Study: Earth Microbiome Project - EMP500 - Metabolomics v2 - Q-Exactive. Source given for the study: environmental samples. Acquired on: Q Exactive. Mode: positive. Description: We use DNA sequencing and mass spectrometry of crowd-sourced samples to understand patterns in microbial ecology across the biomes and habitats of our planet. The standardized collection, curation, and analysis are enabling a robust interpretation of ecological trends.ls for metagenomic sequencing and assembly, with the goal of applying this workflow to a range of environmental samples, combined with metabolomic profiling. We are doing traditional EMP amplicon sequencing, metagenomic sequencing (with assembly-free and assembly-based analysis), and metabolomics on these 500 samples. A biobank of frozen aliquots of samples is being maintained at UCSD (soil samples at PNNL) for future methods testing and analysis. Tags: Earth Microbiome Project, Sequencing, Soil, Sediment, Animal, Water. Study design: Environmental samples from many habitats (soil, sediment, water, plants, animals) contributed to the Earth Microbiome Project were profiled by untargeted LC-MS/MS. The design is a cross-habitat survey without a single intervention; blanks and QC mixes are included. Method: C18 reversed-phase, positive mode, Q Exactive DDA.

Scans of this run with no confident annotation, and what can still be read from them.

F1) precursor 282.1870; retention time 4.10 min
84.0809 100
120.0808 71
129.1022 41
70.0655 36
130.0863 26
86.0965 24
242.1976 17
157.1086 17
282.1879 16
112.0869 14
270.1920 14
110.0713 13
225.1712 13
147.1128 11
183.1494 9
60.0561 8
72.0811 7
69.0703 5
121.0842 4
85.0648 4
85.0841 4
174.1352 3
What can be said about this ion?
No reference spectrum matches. No confident formula. By mass alone: 120.0808 C8H10N+, 86.0965 C5H12N+, 84.0809 C5H10N+, 72.0811 C4H10N+, 70.0655 C4H8N+, 69.0703 C5H9+. Commonly read as 120.0808 (phenylalanine immonium), 86.0965 (leucine or isoleucine immonium), 84.0809 (lysine or pipecolate immonium), though other structures fit.

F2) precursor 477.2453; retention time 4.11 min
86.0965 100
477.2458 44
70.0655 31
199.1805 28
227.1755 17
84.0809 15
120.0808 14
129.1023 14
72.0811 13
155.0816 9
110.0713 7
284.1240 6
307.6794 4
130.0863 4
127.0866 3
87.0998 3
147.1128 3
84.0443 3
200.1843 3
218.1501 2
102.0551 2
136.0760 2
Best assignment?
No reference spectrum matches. Formula candidates: C22H33N6O6+, score 0.34. By mass alone: 155.0816 C7H11N2O2+, 129.1023 C6H13N2O+, 120.0808 C8H10N+, 110.0713 C5H8N3+, 86.0965 C5H12N+, 84.0809 C5H10N+, 72.0811 C4H10N+, 70.0655 C4H8N+. Commonly read as 86.0965 (leucine or isoleucine immonium), 70.0655 (proline immonium), though other structures fit.

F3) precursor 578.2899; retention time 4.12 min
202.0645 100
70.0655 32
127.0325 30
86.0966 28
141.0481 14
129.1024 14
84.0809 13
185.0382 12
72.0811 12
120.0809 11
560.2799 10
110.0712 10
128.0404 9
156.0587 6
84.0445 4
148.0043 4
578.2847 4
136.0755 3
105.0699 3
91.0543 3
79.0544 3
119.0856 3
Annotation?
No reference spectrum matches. Formula candidates: C29H44N3O7S+, score 0.52. Top candidate: [M+H]+ of C29H43N3O7S. If C29H44N3O7S+: assigned ions: 560.2799 C29H42N3O6S+, 156.0587 C6H10N3S+, 141.0481 C6H9N2S+, 129.1024 C6H13N2O+, 127.0325 C5H7N2S+, 120.0809 C8H10N+, 110.0712 C5H8N3+, 86.0966 C5H12N+, 84.0809 C5H10N+, 84.0445 C4H6NO+, 72.0811 C4H10N+, 70.0655 C4H8N+. Neutral losses: H2O to 560.2799.

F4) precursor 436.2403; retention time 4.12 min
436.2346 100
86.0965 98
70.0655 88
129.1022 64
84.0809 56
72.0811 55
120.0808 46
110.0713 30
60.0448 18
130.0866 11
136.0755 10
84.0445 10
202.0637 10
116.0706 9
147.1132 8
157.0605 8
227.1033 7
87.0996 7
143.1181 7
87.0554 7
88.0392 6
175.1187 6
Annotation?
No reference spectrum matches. Formula candidates: C17H34N5O8+, score 0.23. By mass alone: 157.0605 C6H9N2O3+, 147.1132 C6H15N2O2+, 143.1181 C7H15N2O+, 136.0755 C8H10NO+, 130.0866 C6H12NO2+, 129.1022 C6H13N2O+, 120.0808 C8H10N+, 116.0706 C5H10NO2+, 110.0713 C5H8N3+, 88.0392 C3H6NO2+, 87.0554 C3H7N2O+, 86.0965 C5H12N+, 84.0809 C5H10N+, 84.0445 C4H6NO+, 72.0811 C4H10N+, 70.0655 C4H8N+, 60.0448 C2H6NO+. Commonly read as 120.0808 (phenylalanine immonium), 110.0713 (histidine immonium), 86.0965 (leucine or isoleucine immonium), though other structures fit.

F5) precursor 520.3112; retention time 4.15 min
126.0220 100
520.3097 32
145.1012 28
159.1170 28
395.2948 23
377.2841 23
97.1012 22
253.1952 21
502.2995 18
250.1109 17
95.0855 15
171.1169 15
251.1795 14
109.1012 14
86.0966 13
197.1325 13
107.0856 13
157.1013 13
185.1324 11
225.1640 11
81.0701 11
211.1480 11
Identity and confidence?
Best ion formula, uncertain: C29H46NO5S+. This ion alone may not settle the call. Estimated probability 0.78.
Assigned peaks: 81.0701 = C6H9+; 86.0966 = C5H12N+; 95.0855 = C7H11+; 97.1012 = C7H13+; 107.0856 = C8H11+; 109.1012 = C8H13+; 126.0220 = C2H8NO3S+; 145.1012 = C11H13+; 157.1013 = C12H13+; 159.1170 = C12H15+; 171.1169 = C13H15+; 185.1324 = C14H17+; 197.1325 = C15H17+; 211.1480 = C16H19+; 225.1640 = C17H21+; 250.1109 = C10H20NO4S+; 251.1795 = C19H23+; 253.1952 = C19H25+; 377.2841 = C27H37O+; 395.2948 = C27H39O2+; 502.2995 = C29H44NO4S+ loss of H2O; 520.3097 = precursor

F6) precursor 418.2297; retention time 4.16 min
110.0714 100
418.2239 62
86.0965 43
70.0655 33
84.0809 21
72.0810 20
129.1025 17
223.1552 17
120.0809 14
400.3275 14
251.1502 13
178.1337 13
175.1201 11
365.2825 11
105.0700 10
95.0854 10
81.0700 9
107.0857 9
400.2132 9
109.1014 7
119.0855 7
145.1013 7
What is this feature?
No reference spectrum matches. Formula candidates: C17H32N5O7+, score 0.17. By mass alone: 145.1013 C11H13+, 129.1025 C6H13N2O+, 120.0809 C8H10N+, 119.0855 C9H11+, 110.0714 C5H8N3+, 109.1014 C8H13+, 107.0857 C8H11+, 105.0700 C8H9+, 95.0854 C7H11+, 86.0965 C5H12N+, 84.0809 C5H10N+, 81.0700 C6H9+, 72.0810 C4H10N+, 70.0655 C4H8N+. Commonly read as 110.0714 (histidine immonium), 86.0965 (leucine or isoleucine immonium), 84.0809 (lysine or pipecolate immonium), though other structures fit.

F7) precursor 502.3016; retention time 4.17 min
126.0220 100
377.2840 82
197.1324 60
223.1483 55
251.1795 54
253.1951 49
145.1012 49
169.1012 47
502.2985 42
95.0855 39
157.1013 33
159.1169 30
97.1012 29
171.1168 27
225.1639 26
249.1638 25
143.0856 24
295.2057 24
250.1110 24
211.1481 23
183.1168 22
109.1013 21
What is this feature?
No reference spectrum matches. No confident formula. By mass alone: 171.1168 C13H15+, 169.1012 C13H13+, 159.1169 C12H15+, 157.1013 C12H13+, 145.1012 C11H13+, 143.0856 C11H11+, 109.1013 C8H13+, 97.1012 C7H13+, 95.0855 C7H11+.

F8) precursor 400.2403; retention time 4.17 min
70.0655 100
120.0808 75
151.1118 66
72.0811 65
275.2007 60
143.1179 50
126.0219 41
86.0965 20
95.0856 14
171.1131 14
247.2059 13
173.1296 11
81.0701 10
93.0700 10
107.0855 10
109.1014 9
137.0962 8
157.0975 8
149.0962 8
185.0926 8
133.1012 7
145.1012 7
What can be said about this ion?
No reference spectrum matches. No confident formula. By mass alone: 171.1131 C8H15N2O2+, 157.0975 C7H13N2O2+, 151.1118 C10H15O+, 149.0962 C10H13O+, 145.1012 C11H13+, 143.1179 C7H15N2O+, 137.0962 C9H13O+, 133.1012 C10H13+, 120.0808 C8H10N+, 109.1014 C8H13+, 107.0855 C8H11+, 95.0856 C7H11+, 93.0700 C7H9+, 86.0965 C5H12N+, 81.0701 C6H9+, 72.0811 C4H10N+, 70.0655 C4H8N+. Commonly read as 120.0808 (phenylalanine immonium), 86.0965 (leucine or isoleucine immonium), 70.0655 (proline immonium), though other structures fit.

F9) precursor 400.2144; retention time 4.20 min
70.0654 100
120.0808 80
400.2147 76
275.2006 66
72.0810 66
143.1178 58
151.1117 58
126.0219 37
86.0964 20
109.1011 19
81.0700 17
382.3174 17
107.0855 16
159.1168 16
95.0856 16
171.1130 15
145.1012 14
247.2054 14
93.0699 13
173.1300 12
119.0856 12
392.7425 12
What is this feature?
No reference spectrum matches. Formula candidates: C22H31N3O2P+, score 0.20. By mass alone: 171.1130 C8H15N2O2+, 159.1168 C12H15+, 151.1117 C10H15O+, 145.1012 C11H13+, 143.1178 C7H15N2O+, 120.0808 C8H10N+, 119.0856 C9H11+, 109.1011 C8H13+, 107.0855 C8H11+, 95.0856 C7H11+, 93.0699 C7H9+, 86.0964 C5H12N+, 81.0700 C6H9+, 72.0810 C4H10N+, 70.0654 C4H8N+. Commonly read as 120.0808 (phenylalanine immonium), 86.0964 (leucine or isoleucine immonium), 70.0654 (proline immonium), though other structures fit.

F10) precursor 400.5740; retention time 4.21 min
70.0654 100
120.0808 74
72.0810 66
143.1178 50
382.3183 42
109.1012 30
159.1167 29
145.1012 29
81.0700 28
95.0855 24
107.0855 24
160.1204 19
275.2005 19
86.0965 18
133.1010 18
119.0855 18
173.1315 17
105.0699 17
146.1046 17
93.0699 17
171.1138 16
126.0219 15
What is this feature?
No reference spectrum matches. No confident formula. By mass alone: 159.1167 C12H15+, 145.1012 C11H13+, 143.1178 C7H15N2O+, 133.1010 C10H13+, 120.0808 C8H10N+, 119.0855 C9H11+, 109.1012 C8H13+, 107.0855 C8H11+, 105.0699 C8H9+, 95.0855 C7H11+, 93.0699 C7H9+, 86.0965 C5H12N+, 81.0700 C6H9+, 72.0810 C4H10N+, 70.0654 C4H8N+. Commonly read as 120.0808 (phenylalanine immonium), 86.0965 (leucine or isoleucine immonium), 70.0654 (proline immonium), though other structures fit.

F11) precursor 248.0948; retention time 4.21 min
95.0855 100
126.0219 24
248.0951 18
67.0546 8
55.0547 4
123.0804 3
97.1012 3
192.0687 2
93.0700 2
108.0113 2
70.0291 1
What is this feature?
Ion C10H18NO4S+, likely [M+H]+ of C10H17NO4S; structure open. Estimated probability 0.85.
Assigned peaks: 55.0547 = C4H7+; 67.0546 = C5H7+; 95.0855 = C7H11+; 126.0219 = C2H8NO3S+; 248.0951 = precursor

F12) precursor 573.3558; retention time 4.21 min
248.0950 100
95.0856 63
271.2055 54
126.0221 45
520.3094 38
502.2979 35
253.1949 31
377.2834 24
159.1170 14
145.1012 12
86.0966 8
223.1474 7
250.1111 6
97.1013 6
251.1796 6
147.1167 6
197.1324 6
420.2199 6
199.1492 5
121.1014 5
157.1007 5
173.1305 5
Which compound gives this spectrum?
Best ion formula, uncertain: C29H53N2O7S+. This ion alone may not settle the call. Estimated probability 0.77.
Assigned peaks: 86.0966 = C5H12N+; 95.0856 = C7H11+; 97.1013 = C7H13+; 121.1014 = C9H13+; 126.0221 = C2H8NO3S+; 145.1012 = C11H13+; 147.1167 = C11H15+; 157.1007 = C12H13+; 159.1170 = C12H15+; 197.1324 = C15H17+; 248.0950 = C10H18NO4S+; 250.1111 = C10H20NO4S+; 253.1949 = C19H25+; 271.2055 = C19H27O+; 502.2979 = C29H44NO4S+ loss of H9NO3; 520.3094 = C29H46NO5S+ loss of 2 H2O + NH3

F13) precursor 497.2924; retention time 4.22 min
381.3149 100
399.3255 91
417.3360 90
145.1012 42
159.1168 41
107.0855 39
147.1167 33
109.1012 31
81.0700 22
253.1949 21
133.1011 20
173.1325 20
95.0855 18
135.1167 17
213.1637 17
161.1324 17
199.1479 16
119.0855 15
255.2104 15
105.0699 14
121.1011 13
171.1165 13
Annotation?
The ion is C27H45O6S+. Likely class: Steroids and steroid derivatives. Estimated probability 1.00.
Assigned peaks: 81.0700 = C6H9+; 95.0855 = C7H11+; 105.0699 = C8H9+; 107.0855 = C8H11+; 109.1012 = C8H13+; 119.0855 = C9H11+; 121.1011 = C9H13+; 133.1011 = C10H13+; 135.1167 = C10H15+; 145.1012 = C11H13+; 147.1167 = C11H15+; 159.1168 = C12H15+; 161.1324 = C12H17+; 171.1165 = C13H15+; 173.1325 = C13H17+; 199.1479 = C15H19+; 213.1637 = C16H21+; 253.1949 = C19H25+; 255.2104 = C19H27+; 399.3255 = C27H43O2+ loss of H2O4S; 417.3360 = C27H45O3+ loss of SO3

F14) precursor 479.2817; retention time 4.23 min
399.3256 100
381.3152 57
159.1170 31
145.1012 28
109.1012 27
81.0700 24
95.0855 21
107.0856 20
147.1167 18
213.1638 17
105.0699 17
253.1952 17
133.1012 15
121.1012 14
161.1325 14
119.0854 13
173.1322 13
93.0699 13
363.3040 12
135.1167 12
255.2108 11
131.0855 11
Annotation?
Ion C27H43O5S+, likely [M+H-2H2O]+ of C27H46O7S; structure open. Likely class: Steroids and steroid derivatives. Estimated probability 0.81.
Assigned peaks: 81.0700 = C6H9+; 93.0699 = C7H9+; 95.0855 = C7H11+; 105.0699 = C8H9+; 107.0856 = C8H11+; 109.1012 = C8H13+; 119.0854 = C9H11+; 121.1012 = C9H13+; 131.0855 = C10H11+; 133.1012 = C10H13+; 135.1167 = C10H15+; 145.1012 = C11H13+; 147.1167 = C11H15+; 159.1170 = C12H15+; 161.1325 = C12H17+; 173.1322 = C13H17+; 213.1638 = C16H21+; 253.1952 = C19H25+; 255.2108 = C19H27+; 381.3152 = C27H41O+ loss of H2O4S; 399.3256 = C27H43O2+ loss of SO3

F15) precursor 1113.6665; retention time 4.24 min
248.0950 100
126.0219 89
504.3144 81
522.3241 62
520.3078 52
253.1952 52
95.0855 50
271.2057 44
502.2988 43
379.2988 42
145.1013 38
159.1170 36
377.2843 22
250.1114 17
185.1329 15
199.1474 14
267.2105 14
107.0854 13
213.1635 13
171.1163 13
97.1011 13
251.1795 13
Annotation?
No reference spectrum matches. No confident formula. By mass alone: 171.1163 C13H15+, 159.1170 C12H15+, 145.1013 C11H13+, 107.0854 C8H11+, 97.1011 C7H13+, 95.0855 C7H11+.
